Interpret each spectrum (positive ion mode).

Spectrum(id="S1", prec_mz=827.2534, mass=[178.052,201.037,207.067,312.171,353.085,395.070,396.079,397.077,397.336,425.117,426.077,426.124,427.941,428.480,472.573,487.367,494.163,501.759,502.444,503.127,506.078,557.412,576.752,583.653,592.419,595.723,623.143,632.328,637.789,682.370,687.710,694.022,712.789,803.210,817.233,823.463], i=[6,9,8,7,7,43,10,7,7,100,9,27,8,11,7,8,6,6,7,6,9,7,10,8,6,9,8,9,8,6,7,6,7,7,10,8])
Ion formula probably C42H44NaO16+. Another ion of the same compound would help confirm this. Retention 316 s.
Peak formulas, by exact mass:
- 201.037 C6H10NaO6+
- 503.127 C26H24NaO9+
- 623.143 C31H27O14+

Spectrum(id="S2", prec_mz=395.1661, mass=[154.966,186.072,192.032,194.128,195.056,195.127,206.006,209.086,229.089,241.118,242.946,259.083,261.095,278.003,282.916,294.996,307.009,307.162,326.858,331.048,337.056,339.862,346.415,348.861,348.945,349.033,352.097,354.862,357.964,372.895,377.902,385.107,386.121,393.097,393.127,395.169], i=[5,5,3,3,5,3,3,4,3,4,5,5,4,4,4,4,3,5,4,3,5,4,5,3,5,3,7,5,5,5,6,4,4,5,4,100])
Ion formula probably C19H24N4NaO4+. Another ion of the same compound would help confirm this. Retention 317 s.

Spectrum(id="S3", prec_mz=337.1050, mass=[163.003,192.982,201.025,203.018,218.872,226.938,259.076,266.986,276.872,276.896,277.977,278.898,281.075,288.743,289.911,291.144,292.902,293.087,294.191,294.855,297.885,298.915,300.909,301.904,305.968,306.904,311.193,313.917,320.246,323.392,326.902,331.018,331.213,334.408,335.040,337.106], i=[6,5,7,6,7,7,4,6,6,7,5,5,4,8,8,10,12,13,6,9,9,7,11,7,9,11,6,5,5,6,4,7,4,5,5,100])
Ion formula probably C18H18NaO5+. Another ion of the same compound would help confirm this. Retention 319 s.

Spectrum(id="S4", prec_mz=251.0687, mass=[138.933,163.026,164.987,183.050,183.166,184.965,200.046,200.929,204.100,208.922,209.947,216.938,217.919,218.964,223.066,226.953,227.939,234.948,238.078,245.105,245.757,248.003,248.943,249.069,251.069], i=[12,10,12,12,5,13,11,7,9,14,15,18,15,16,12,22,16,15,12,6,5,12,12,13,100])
Ion formula probably C14H12NaO3+. A better scan would help confirm this. Some main peaks are unassigned, so the spectrum may be mixed. Retention 329 s.

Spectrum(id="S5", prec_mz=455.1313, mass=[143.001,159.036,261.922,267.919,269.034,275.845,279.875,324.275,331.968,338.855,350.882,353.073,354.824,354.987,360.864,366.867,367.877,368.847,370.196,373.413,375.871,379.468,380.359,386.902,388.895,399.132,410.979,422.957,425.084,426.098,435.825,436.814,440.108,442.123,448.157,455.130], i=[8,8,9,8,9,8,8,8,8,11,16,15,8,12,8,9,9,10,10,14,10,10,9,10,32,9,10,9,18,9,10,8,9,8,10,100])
Ion formula probably C22H24NaO9+. A better scan would help confirm this. Some main peaks are unassigned, so the spectrum may be mixed. Retention 331 s.

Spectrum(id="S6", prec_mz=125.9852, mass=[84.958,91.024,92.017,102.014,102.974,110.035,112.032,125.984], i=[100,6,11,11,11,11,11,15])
Reads as inorganic or metal-containing ion. Retention 335 s.

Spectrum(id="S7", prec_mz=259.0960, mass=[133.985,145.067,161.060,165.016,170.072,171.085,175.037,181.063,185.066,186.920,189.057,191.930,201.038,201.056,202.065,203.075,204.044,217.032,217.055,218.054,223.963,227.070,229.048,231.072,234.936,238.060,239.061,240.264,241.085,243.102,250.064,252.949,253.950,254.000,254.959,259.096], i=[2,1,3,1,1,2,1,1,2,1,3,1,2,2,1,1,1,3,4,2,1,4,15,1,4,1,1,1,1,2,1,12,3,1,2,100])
Ion formula probably C15H15O4+. Retention 337 s.

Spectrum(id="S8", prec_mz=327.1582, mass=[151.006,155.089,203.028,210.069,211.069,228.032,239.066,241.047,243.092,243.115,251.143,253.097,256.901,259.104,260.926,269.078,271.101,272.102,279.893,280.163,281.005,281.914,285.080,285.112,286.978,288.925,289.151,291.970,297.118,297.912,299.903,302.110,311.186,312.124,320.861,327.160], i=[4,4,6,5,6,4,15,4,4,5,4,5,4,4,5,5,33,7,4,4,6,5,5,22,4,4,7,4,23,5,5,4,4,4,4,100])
Ion formula probably C20H23O4+. A better scan would help confirm this. Retention 337 s.

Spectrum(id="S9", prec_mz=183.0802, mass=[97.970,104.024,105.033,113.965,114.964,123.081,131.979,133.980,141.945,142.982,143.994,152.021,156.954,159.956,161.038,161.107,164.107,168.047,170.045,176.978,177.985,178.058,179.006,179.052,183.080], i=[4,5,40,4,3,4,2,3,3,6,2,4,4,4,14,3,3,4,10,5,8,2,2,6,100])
[M+H]+ of C13H10O; a weak lead is Benzophenone, O=C(c1ccccc1)c1ccccc1 or something close to it. Retention 338 s.

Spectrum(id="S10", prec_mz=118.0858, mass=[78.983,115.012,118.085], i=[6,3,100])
Ion formula C5H12NO2+; adduct and structure open. A better scan would help confirm this. Retention 341 s.

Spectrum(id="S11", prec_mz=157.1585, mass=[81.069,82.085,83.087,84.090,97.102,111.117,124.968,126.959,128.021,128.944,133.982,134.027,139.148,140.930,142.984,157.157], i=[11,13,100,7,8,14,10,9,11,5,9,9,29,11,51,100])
Ion C10H21O+, likely [M+H]+ of C10H20O; structure open. Some main peaks are unassigned, so the spectrum may be mixed. Retention 344 s.

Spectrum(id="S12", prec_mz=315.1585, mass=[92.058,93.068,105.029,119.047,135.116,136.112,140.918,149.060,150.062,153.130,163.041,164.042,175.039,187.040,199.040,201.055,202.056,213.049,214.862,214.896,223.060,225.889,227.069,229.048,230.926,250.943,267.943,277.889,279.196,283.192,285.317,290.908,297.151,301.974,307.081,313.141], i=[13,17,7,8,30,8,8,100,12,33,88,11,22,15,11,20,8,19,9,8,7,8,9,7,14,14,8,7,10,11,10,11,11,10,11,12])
Ion C19H23O4+, likely [M+H]+ of C19H22O4; structure open. Some main peaks are unassigned, so the spectrum may be mixed. Retention 345 s.

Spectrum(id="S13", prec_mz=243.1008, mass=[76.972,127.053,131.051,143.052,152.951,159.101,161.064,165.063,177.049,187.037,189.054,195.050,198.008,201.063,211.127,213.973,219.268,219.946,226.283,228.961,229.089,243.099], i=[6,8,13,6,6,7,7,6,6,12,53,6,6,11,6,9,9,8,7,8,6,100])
Ion formula probably C15H15O3+. Retention 346 s.

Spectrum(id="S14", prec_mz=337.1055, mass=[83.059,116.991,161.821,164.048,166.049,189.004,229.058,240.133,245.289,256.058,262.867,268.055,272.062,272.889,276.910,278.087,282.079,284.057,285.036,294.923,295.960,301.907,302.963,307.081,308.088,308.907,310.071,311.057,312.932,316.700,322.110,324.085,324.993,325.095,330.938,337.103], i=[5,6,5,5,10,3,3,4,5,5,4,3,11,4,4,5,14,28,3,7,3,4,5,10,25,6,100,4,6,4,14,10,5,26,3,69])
Ion formula probably C18H18NaO5+. Another ion of the same compound would help confirm this. Some main peaks are unassigned, so the spectrum may be mixed. Retention 354 s.

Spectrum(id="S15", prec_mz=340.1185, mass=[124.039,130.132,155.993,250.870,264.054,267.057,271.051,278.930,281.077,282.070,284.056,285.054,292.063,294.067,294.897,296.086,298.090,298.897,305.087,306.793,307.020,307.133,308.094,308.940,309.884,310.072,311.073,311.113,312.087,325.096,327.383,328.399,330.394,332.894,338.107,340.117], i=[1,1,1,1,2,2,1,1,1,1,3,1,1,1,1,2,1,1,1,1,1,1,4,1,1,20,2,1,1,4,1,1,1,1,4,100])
Ion C19H18NO5+, likely [M+H]+ of C19H17NO5; structure open. Retention 356 s.
Peak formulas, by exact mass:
- 124.039 C6H6NO2+
- 284.056 C15H10NO5+ (loss of C4H8)
- 310.072 C17H12NO5+ (loss of C2H6)
- 312.087 C17H14NO5+ (loss of C2H4)
- 340.117 C19H18NO5+ (precursor)

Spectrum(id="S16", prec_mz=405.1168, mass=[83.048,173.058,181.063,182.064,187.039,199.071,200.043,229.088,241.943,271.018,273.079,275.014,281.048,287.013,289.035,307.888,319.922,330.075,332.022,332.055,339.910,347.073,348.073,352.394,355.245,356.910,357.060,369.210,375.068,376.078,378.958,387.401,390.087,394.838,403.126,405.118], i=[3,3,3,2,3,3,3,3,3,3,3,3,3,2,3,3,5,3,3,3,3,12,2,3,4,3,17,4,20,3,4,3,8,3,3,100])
Ion C20H21O9+, likely [M+H]+ of C20H20O9; structure open. Retention 357 s.

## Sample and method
Source: Citrus sinensis
Acquired on: maXis 4G
Preparation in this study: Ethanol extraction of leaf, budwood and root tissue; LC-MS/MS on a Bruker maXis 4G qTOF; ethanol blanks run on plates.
Strain: Ruby Red scion
Genotype: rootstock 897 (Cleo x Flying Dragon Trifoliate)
Disease rating: 2
Material: Budwood
Setting: orchard grove
Health: Survivor
Extract: ethanol
Dataset: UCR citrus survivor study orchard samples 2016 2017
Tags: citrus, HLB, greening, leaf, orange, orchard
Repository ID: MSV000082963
